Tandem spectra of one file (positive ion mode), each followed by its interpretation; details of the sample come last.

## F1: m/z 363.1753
- (98.0628 12.16)
- (116.0717 23.11) [C5H10NO2+]
- (130.0509 30.98) [C5H8NO3+]
- (176.0932 14.69)
- (180.1022 9.03) [C10H14NO2+ (C5H13NO6 lost)]
- (186.0771 9.95) [C8H12NO4+ (C7H15NO4 lost)]
- (188.0849 7.96)
- (204.0864 100.00) [C8H14NO5+ (C7H13NO3 lost)]
- (205.0872 10.79)
- (269.0518 8.11)
Annotation: Ion formula probably C15H27N2O8+. A better scan would help confirm this. Observed at 2.6 min.

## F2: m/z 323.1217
- (120.0819 6.20) [C8H10N+]
- (135.1188 8.81)
- (177.0609 6.85)
- (178.0495 100.00) [C9H8NO3+ (C6H11NO3 lost)]
- (179.0471 6.65)
- (191.0818 17.81) [C10H11N2O2+ (C5H8O4 lost)]
- (192.9947 5.74)
- (223.0520 6.07)
- (250.0781 6.20)
- (323.1198 11.74)
Annotation: Ion formula probably C15H19N2O6+. A better scan would help confirm this. Observed at 2.6 min.

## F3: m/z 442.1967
- (178.0487 40.97)
- (180.1035 13.94)
- (198.0891 9.35)
- (206.0807 100.00) [C11H12NO3+]
- (207.0843 9.22)
- (220.1009 13.88) [C15H12N2+•]
- (264.1206 18.98) [C9H18N3O6+ (C14H10 lost)]
- (357.1805 22.67) [C20H25N2O4+ (C3H3NO2 lost)]
- (359.1894 8.97)
- (442.1988 16.26) [precursor]
Annotation: Ion formula probably C23H28N3O6+. A better scan would help confirm this. Observed at 2.6 min.

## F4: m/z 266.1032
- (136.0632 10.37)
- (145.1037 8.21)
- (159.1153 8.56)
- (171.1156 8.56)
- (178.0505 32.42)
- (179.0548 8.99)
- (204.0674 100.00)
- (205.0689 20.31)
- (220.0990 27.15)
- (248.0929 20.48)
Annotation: Ion formula probably C13H16NO5+. A better scan would help confirm this. Observed at 2.7 min.

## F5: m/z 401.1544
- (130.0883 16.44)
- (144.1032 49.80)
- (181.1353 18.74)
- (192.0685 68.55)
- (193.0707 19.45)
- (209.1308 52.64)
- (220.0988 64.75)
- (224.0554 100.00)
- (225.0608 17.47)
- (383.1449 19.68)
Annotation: Neutral losses: H2O to 383.1449. Observed at 2.7 min.

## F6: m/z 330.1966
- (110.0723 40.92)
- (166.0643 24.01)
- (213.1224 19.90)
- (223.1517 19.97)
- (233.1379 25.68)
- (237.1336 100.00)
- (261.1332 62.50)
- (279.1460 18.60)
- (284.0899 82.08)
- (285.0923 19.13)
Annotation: Not annotated. Observed at 2.7 min.

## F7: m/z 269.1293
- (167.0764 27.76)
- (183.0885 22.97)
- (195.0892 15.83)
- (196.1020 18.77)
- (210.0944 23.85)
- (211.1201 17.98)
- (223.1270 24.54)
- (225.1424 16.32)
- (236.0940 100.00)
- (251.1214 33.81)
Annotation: Ion formula probably C16H17N2O2+. A better scan would help confirm this. Observed at 2.8 min.

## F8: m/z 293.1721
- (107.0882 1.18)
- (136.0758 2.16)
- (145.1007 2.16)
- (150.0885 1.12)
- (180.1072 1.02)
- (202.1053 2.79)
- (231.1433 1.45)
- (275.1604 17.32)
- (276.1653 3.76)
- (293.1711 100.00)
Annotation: The ion is C15H26NaO4+. A better scan would help confirm this. Observed at 2.8 min.

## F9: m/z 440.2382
- (116.0713 3.51)
- (164.0337 5.89) [C8H6NO3+]
- (165.0802 6.46)
- (180.1021 100.00) [C10H14NO2+]
- (181.1064 13.04)
- (199.1801 5.38) [C11H23N2O+]
- (213.1242 51.56) [C10H17N2O3+]
- (214.1251 7.38)
- (233.1484 10.74)
- (266.0788 5.18)
Annotation: Ion C21H34N3O7+, likely [M+H]+ of C21H33N3O7; structure open. Observed at 2.9 min.

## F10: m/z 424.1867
- (150.0963 2.91)
- (151.0435 3.48)
- (164.0372 3.05)
- (178.0522 32.74)
- (204.0896 5.11) [C11H12N2O2+•]
- (205.0934 4.52)
- (220.0976 32.32) [C12H14NO3+]
- (221.1031 5.93)
- (331.2170 3.88)
- (424.1871 100.00)
Annotation: Ion C23H26N3O5+, likely [M+H]+ of C23H25N3O5; structure open. Observed at 2.9 min.

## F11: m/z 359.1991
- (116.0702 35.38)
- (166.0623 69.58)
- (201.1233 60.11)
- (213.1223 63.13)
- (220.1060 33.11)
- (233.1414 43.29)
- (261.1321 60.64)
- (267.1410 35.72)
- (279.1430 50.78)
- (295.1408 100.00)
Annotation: Low-mass fragments fit 116.0702 C5H10NO2+. Observed at 2.9 min.

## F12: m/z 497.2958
- (116.0707 12.07) [C5H10NO2+]
- (117.0735 1.28)
- (144.1030 48.29) [C7H14NO2+]
- (145.1059 2.91)
- (178.0489 3.02)
- (211.1330 1.75)
- (213.1234 100.00) [C10H17N2O3+]
- (214.1260 10.95)
- (257.1814 4.61)
- (304.1035 1.44)
Annotation: Ion formula probably C24H41N4O7+. Class: Polypeptides. Observed at 2.9 min.

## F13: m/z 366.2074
- (116.0717 7.23) [C5H10NO2+]
- (135.0698 7.53)
- (144.1009 8.16)
- (148.0778 17.49)
- (166.0598 9.02)
- (208.0963 100.00) [C11H14NO3+ (C12H14 lost)]
- (213.1248 7.23)
- (220.1084 7.55)
- (261.1304 7.44)
- (309.1539 11.85)
Annotation: Ion formula probably C23H28NO3+. A better scan would help confirm this. Observed at 3.0 min.

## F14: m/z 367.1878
- (110.0721 8.65)
- (116.0712 8.00) [C5H10NO2+]
- (135.0697 13.62)
- (144.1023 8.65) [C7H14NO2+]
- (148.0761 55.32) [C9H10NO+]
- (187.1140 8.00)
- (208.0975 100.00) [C11H14NO3+ (C7H13NO3 lost)]
- (209.0989 15.54)
- (213.1257 11.33)
- (266.0855 12.13)
Annotation: Ion C18H27N2O6+, likely [M+H]+ of C18H26N2O6; structure open. Observed at 3.0 min.

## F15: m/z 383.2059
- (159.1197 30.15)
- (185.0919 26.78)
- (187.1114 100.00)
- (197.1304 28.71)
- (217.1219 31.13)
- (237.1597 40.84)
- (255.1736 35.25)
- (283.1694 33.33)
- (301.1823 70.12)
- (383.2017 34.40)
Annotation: Ion C20H31O7+, likely [M+H]+ of C20H30O7; structure open. Observed at 3.0 min.

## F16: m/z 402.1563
- (151.0393 8.72) [C8H7O3+]
- (177.0869 10.09)
- (190.0431 8.78)
- (208.0611 100.00) [C10H10NO4+ (C8H18O3S lost)]
- (209.0625 15.10)
- (213.1205 13.73)
- (218.0445 9.06) [C11H8NO4+ (C7H20O3S lost)]
- (221.0799 10.16)
- (236.0495 10.23) [C12H12O3S+•]
- (306.0766 7.62)
Annotation: Ion C18H28NO7S+, likely [M+H]+ of C18H27NO7S; structure open. A better scan would help confirm this. Observed at 3.0 min.

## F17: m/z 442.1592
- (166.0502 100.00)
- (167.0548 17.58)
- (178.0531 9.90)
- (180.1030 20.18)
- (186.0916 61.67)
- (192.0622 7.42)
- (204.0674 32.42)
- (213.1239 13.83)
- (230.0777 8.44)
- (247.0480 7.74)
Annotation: Candidate ion formulas, none certain: C22H24N3O7+ 0.16. Observed at 3.0 min.

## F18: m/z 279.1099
- (109.0573 2.61)
- (156.0891 2.28)
- (173.0927 2.23)
- (195.0990 2.96)
- (233.1275 4.25)
- (236.0560 100.00) [C12H9N2NaO2+•]
- (237.0594 11.25)
- (254.1343 2.46)
- (277.1721 2.83)
- (279.1115 53.56) [precursor]
Annotation: Ion C15H16N2NaO2+, likely [M+Na]+ of C15H16N2O2; structure open. Another ion of the same compound would help confirm this. Observed at 3.1 min.

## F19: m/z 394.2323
- (100.0426 3.26)
- (119.0730 5.02)
- (134.0970 100.00) [C9H12N+]
- (135.1007 8.39)
- (144.0668 10.33)
- (144.1019 2.81)
- (157.0981 3.76)
- (215.1401 9.05) [C10H19N2O3+ (C10H13NO2 lost)]
- (218.0467 3.05)
- (233.1501 27.10) [C10H21N2O4+ (C10H11NO lost)]
Annotation: Ion formula probably C20H32N3O5+. Class: Carboxylic acids and derivatives. Observed at 3.1 min.

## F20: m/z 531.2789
- (116.0711 6.27) [C5H10NO2+]
- (132.0805 5.85) [C9H10N+]
- (167.0189 4.56) [C4H7O7+]
- (178.0859 43.09) [C10H12NO2+]
- (179.0873 4.35)
- (213.1227 100.00) [C10H17N2O3+]
- (214.1283 20.90)
- (220.0985 5.93)
- (263.1239 4.26) [C10H19N2O6+]
- (529.2698 4.14)
Annotation: Ion C27H39N4O7+, likely [M+H]+ of C27H38N4O7; structure open. Observed at 3.1 min.

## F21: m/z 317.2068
- (98.0981 7.16)
- (102.0583 5.50)
- (130.0672 3.86)
- (144.0811 10.20) [C10H10N+ (C5H19NO5 lost)]
- (144.1026 5.03) [C7H14NO2+ (C8H15NO3 lost)]
- (158.1182 100.00) [C8H16NO2+ (C7H13NO3 lost)]
- (159.0927 20.70) [C10H11N2+ (C5H18O5 lost)]
- (159.1202 9.61)
- (221.0824 6.07)
- (301.1570 8.93)
Annotation: Ion C15H29N2O5+, likely [M+H]+ of C15H28N2O5; structure open. Class: Carboxylic acids and derivatives. Observed at 3.2 min.

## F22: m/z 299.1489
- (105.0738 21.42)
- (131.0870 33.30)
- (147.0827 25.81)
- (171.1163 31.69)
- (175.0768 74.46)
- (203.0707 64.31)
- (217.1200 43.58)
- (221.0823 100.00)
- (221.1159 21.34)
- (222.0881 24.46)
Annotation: Ion formula probably C15H23O6+. This spectrum alone may not be enough to confirm it. Observed at 3.2 min.

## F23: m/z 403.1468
- (103.0552 10.98)
- (178.0458 8.67)
- (246.0367 22.17)
- (247.0393 7.97)
- (272.0482 13.84)
- (290.0624 100.00) [C18H12NOS+ (C3H12FNO2 lost)]
- (291.0683 11.89)
- (359.1257 7.90)
- (385.1406 11.19) [C21H22FN2O2S+ (H2O lost)]
- (403.1457 34.40) [precursor]
Annotation: Ion formula probably C21H24FN2O3S+. A better scan would help confirm this. Observed at 3.2 min.
Possible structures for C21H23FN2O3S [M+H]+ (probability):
- 0.32 O=C(C1Cc2ccccc2CN1S(=O)(=O)c1ccc(F)cc1)N1CCCCC1
- 0.68 something else

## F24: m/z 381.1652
- (178.0488 12.73)
- (204.0636 20.98)
- (205.0721 3.49)
- (206.0815 5.89) [C11H12NO3+ (C7H13NO4 lost)]
- (222.0397 3.78)
- (222.0778 100.00) [C11H12NO4+ (C7H13NO3 lost)]
- (223.0799 6.30)
- (232.0654 5.09)
- (234.1135 11.29) [C13H16NO3+ (C5H9NO4 lost)]
- (379.1673 3.84)
Annotation: Ion C18H25N2O7+, likely [M+H]+ of C18H24N2O7; structure open. Class: Carboxylic acids and derivatives. Observed at 3.2 min.

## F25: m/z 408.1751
- (164.0336 8.65) [C8H6NO3+]
- (166.0500 6.55) [C8H8NO3+]
- (178.0504 37.82) [C9H8NO3+]
- (192.0661 13.21) [C10H10NO3+]
- (204.0652 18.05) [C11H10NO3+]
- (222.0465 6.84)
- (232.0985 6.19) [C13H14NO3+ (C6H12N2O4 lost)]
- (234.1128 100.00) [C13H16NO3+ (C6H10N2O4 lost)]
- (235.1141 10.96)
- (276.1823 5.68)
Annotation: Ion C19H26N3O7+, likely [M+H]+ of C19H25N3O7; structure open. Class: Carboxylic acids and derivatives. Observed at 3.2 min.
Possible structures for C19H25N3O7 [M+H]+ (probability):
- 0.12 CC(C)CC(C(=O)NC(CCC(N)=O)C(=O)O)N1Cc2c(O)cc(O)cc2C1=O (in silico)
- 0.03 CCC(C)C(C(=O)NC(CCC(N)=O)C(=O)O)N1Cc2c(O)cc(O)cc2C1=O (in silico)
- 0.85 something else

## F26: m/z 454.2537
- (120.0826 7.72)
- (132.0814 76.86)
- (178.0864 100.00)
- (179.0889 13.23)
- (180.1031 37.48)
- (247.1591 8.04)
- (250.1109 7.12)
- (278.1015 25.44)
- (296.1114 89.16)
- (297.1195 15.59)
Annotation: Low-mass fragments fit 132.0814 C9H10N+. Observed at 3.3 min.

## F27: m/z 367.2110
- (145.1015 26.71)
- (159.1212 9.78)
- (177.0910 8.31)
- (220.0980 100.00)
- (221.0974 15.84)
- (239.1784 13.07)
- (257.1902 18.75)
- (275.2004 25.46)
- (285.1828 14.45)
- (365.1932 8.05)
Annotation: Ion C20H31O6+, likely [M+H]+ of C20H30O6; structure open. Some main peaks are unassigned, so the spectrum may be mixed. Observed at 3.3 min.

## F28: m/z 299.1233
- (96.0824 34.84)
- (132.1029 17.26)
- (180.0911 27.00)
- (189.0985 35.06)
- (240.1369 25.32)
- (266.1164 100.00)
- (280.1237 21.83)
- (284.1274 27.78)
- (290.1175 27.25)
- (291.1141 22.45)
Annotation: Low-mass fragments fit 132.1029 C6H14NO2+. Observed at 3.4 min.

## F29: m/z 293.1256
- (236.0559 100.00) [C12H9N2NaO2+•]
- (237.0593 15.71)
- (238.0626 1.26)
- (243.0567 1.21)
- (293.1259 54.74) [precursor]
Annotation: Likely Quinolactacin A, CCC(C)C1N=C(O)c2c1n(C)c1ccccc1c2=O (C16H18N2O2, [M+Na]+). Observed at 3.4 min.
Possible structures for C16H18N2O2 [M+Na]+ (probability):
- 0.74 Quinolactacin A, CCC(C)C1N=C(O)c2c1n(C)c1ccccc1c2=O
- 0.04 Quinolactacin E, CC(C)CC1NC(=O)c2c1n(C)c1ccccc1c2=O
- 0.22 something else

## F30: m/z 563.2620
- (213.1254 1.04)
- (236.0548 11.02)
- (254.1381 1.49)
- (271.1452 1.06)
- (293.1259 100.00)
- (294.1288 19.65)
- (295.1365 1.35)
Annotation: Ion formula probably C32H36N4NaO4+. Observed at 3.4 min.

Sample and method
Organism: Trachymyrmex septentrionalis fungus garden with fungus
Acquired on: maXis
Method: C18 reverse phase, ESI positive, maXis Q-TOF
Extract: dichloromethane-methanol 2:1
Strain: JKS1884
Material: fungus garden
Project: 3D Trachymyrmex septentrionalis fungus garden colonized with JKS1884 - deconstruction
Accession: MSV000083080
